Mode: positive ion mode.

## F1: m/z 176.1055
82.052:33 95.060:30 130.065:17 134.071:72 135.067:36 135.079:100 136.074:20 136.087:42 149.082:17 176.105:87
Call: Neutral losses: C2H6O to 130.065. Fragments with one fitting formula: 149.082 C7H9N4+, 136.087 C7H10N3+, 135.067 C6H7N4+, 134.071 C7H8N3+, 130.065 C9H8N+. Retention time: 11.6 min.

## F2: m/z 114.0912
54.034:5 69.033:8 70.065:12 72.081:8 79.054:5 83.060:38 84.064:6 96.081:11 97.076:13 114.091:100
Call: Neutral losses: H2O to 96.081, H2O + NH3 to 79.054, C2H2O to 72.081, C2H7N to 69.033. C6H12NO+; most likely C6H11NO as [M+H]+. No structure assigned. Retention time: 11.6 min.

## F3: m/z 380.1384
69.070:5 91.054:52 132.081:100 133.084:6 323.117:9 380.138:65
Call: Likely Benzomalvin B, CN1C(=O)c2ccccc2-n2c(nc3ccccc3c2=O)C1=Cc1ccccc1 (C24H17N3O2, [M+H]+). Likely class: Pyrimidodiazepines. Retention time: 11.6 min.
Structure candidates for C24H17N3O2 [M+H]+, most likely first: 0.73 Benzomalvin B, CN1C(=O)c2ccccc2-n2c(nc3ccccc3c2=O)C1=Cc1ccccc1 | 0.27 none of these

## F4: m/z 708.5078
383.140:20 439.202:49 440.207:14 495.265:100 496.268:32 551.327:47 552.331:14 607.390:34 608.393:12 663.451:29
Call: Neutral losses: C2H7N to 663.451. Formula candidates: C46H66N3O3+ (64% of fragment height). Retention time: 11.6 min.

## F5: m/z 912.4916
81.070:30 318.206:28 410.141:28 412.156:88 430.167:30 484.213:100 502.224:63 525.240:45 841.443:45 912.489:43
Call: Fragments with one fitting formula: 81.070 C6H9+. Retention time: 11.7 min.

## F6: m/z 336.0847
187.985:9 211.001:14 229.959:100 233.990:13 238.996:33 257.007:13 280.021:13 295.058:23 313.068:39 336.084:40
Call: Neutral losses: C4H8 to 280.021. Retention time: 11.7 min.

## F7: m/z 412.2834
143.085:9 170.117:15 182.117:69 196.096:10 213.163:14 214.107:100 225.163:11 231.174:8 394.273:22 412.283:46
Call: Neutral losses: H2O to 394.273. Composition C26H38NO3+; not identified further. Retention time: 11.7 min.

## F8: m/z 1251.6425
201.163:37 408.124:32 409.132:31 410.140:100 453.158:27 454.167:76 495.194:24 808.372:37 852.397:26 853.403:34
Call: No annotation. Retention time: 11.7 min.

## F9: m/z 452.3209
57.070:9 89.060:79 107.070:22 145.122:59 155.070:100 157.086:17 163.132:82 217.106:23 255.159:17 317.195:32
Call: Likely Bis[2-(2-butoxyethoxy)ethyl] hexandioate, CCCCOCCOCCOC(=O)CCCCC(=O)OCCOCCOCCCC (C22H42O8, [M+NH4]+). Retention time: 11.8 min.
Structure candidates for C22H42O8 [M+NH4]+, most likely first: 0.70 Bis[2-(2-butoxyethoxy)ethyl] hexandioate, CCCCOCCOCCOC(=O)CCCCC(=O)OCCOCCOCCCC | 0.03 bis[2-(2-butoxyethoxy)ethyl] 2-propylpropanedioate, CCCCOCCOCCOC(=O)C(CCC)C(=O)OCCOCCOCCCC | 0.27 none of these

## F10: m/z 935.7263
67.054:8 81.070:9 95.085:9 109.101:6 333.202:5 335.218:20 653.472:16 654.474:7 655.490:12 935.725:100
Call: Ion formula probably C57H100NaO8+. Retention time: 11.8 min.

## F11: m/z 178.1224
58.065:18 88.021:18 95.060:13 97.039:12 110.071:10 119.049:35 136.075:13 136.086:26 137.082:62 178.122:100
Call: Neutral losses: C3H6 to 136.075, C3H9N to 119.049. Composition C11H16NO+; not identified further. Retention time: 11.8 min.

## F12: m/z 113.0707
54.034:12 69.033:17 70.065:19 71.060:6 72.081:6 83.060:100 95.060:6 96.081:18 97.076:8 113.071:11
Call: Neutral losses: CH2O to 83.060, HNCO to 70.065. C5H9N2O+; most likely C5H8N2O as [M+H]+. No structure assigned. Retention time: 11.8 min.

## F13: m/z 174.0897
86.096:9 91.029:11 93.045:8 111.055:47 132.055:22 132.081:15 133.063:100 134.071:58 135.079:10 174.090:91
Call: Fragments with one fitting formula: 134.071 C7H8N3+, 132.081 C9H10N+, 132.055 C7H6N3+, 86.096 C5H12N+. Retention time: 11.8 min.

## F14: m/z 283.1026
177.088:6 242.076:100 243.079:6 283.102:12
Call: Formula candidates: C11H15N4O5+ (70% of fragment height); C14H20ClN2S+ (64% of fragment height). The first would be C11H14N4O5 as [M+H]+. Retention time: 11.9 min.

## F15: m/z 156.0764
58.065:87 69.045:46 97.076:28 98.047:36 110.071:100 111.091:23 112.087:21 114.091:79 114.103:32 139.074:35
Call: Neutral losses: CO2 to 112.087, CH2O2 to 110.071. [M+H]+ of C6H9N3O2; best candidate, uncertain: histidine, NC(Cc1c[nH]cn1)C(=O)O. Retention time: 11.9 min.
Structure candidates for C6H9N3O2 [M+H]+, most likely first: 0.58 histidine, NC(Cc1c[nH]cn1)C(=O)O | 0.42 none of these

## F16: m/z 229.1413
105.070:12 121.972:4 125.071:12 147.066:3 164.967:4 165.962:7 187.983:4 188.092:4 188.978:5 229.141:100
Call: Ion formula probably C10H22NaO4+. Another ion of the same compound would help confirm this. Retention time: 11.9 min.

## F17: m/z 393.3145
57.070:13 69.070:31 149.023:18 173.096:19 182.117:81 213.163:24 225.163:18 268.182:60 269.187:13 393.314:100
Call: Fragments with one fitting formula: 69.070 C5H9+, 57.070 C4H9+. Retention time: 11.9 min.

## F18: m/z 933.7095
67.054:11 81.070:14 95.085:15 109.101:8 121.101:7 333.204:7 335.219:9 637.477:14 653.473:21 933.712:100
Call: Ion formula probably C57H98NaO8+. Retention time: 11.9 min.

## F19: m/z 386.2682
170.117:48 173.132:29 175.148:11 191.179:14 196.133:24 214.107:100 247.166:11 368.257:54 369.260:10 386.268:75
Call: Neutral losses: H2O to 368.257. C24H36NO3+; most likely C24H35NO3 as [M+H]+. No structure assigned. Retention time: 11.9 min.

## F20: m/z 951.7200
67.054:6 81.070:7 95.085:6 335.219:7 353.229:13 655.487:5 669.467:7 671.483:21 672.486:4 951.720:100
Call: Ion formula probably C57H100NaO9+. Retention time: 12.0 min.

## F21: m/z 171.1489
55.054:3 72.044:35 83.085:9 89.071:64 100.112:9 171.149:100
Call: C9H19N2O+; most likely C9H18N2O as [M+H]+. No structure assigned. Retention time: 12.0 min.
Structure candidates for C9H18N2O [M+H]+, most likely first: 0.28 3-Cyclohexyl-1,1-dimethylurea, CN(C)C(=O)NC1CCCCC1 | 0.72 none of these

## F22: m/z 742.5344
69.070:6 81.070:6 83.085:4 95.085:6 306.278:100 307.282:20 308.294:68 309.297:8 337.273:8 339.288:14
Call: Tentatively LNAPE 18:1/N-18:2, CCCCCC=CCC=CCCCCCCCC(=O)NCCOP(=O)(O)OCC(O)COC(=O)CCCCCCCC=CCCCCCCCC or a related isomer (C41H76NO8P, [M+H]+). Retention time: 12.0 min.
Structure candidates for C41H76NO8P [M+H]+, most likely first: 0.56 LNAPE 18:1/N-18:2, CCCCCC=CCC=CCCCCCCCC(=O)NCCOP(=O)(O)OCC(O)COC(=O)CCCCCCCC=CCCCCCCCC | 0.44 none of these

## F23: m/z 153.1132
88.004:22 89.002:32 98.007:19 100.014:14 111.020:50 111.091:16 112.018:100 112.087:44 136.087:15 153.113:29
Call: Neutral losses: NH3 to 136.087. Composition C7H13N4+; not identified further. Some main peaks are unassigned, so the spectrum may be mixed. Retention time: 12.0 min.

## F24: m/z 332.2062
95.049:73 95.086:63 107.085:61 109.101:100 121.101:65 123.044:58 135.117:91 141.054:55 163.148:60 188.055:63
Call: Ion formula probably C16H30NO6+. A better scan would help confirm this. Retention time: 12.0 min.

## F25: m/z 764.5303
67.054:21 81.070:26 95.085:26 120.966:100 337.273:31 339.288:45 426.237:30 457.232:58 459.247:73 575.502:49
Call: Fragments with one fitting formula: 95.085 C7H11+, 81.070 C6H9+, 67.054 C5H7+. Retention time: 12.0 min.

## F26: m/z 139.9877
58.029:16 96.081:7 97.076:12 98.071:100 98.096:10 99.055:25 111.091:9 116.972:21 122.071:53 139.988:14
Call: No annotation. Retention time: 12.0 min.

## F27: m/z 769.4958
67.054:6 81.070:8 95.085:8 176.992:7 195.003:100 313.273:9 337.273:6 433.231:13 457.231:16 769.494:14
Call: C40H75NaO10P+; most likely C40H75O10P as [M+Na]+. No structure assigned. A better scan would help confirm this. Retention time: 12.0 min.

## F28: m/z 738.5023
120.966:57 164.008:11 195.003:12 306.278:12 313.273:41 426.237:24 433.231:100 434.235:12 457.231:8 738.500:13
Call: [M+Na]+ of C39H74NO8P; probably LNAPE 16:0/N-18:2, CCCCCC=CCC=CCCCCCCCC(=O)NCCOP(=O)(O)OCC(O)COC(=O)CCCCCCCCCCCCCCC or a near isomer. Retention time: 12.0 min.
Structure candidates for C39H74NO8P [M+Na]+, most likely first: 0.73 LNAPE 16:0/N-18:2, CCCCCC=CCC=CCCCCCCCC(=O)NCCOP(=O)(O)OCC(O)COC(=O)CCCCCCCCCCCCCCC | 0.27 none of these

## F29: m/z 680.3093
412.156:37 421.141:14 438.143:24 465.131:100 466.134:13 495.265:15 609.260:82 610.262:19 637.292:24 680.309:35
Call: Formula candidates: C34H50NO11S+ (87% of fragment height). Retention time: 12.0 min.

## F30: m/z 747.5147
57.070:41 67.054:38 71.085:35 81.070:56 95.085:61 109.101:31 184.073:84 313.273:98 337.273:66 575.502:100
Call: Fragments with one fitting formula: 109.101 C8H13+, 95.085 C7H11+, 81.070 C6H9+, 71.085 C5H11+, 67.054 C5H7+, 57.070 C4H9+. Formula candidates: C42H71N2O9+ (97% of fragment height). Retention time: 12.0 min.

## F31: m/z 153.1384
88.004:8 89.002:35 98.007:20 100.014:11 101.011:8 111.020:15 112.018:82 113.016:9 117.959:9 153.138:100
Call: Ion formula probably C9H17N2+. Another ion of the same compound would help confirm this. Some main peaks are unassigned, so the spectrum may be mixed. Retention time: 12.0 min.

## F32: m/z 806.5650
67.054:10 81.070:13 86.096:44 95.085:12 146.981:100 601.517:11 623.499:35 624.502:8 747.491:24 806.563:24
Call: Neutral losses: C3H9N to 747.491. C44H82NNaO8P+; most likely C44H82NO8P as [M+Na]+. No structure assigned. Likely class: Glycerophospholipids. Retention time: 12.0 min.

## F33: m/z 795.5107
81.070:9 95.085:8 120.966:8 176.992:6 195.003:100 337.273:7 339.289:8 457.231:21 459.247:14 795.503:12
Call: Fragments with one fitting formula: 95.085 C7H11+, 81.070 C6H9+. Retention time: 12.1 min.

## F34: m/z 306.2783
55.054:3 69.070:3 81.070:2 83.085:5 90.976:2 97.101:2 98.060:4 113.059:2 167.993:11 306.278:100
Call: Ion formula probably C20H36NO+. Retention time: 12.1 min.

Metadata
Organism or sample type: Alternaria
MS platform: Q Exactive
Preparation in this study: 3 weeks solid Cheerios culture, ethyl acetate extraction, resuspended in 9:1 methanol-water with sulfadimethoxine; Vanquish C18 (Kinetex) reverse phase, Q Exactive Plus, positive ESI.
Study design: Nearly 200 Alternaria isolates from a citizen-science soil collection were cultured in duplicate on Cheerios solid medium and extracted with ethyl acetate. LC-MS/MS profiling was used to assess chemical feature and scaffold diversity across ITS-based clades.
Time: 3 weeks
Material: fungal culture extract
Method: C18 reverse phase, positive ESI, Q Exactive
Extract: ethyl acetate
Title: Chemical and Genetic Fungal Diversity
Tags: LCMS, ALTERNARIA
Repository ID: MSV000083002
